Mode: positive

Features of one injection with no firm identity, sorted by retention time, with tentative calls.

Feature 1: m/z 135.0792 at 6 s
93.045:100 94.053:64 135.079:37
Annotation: Reads as inorganic or metal-containing ion. This scan alone may not settle the call. Confidence 0.74.

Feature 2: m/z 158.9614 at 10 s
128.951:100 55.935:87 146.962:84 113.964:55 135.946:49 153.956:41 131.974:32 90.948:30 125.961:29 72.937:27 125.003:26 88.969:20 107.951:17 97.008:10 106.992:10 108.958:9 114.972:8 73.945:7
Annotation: Reads as inorganic or metal-containing ion. Confidence 0.80.

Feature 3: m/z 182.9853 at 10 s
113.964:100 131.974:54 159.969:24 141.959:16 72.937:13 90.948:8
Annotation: Reads as inorganic or metal-containing ion. Confidence 0.80.
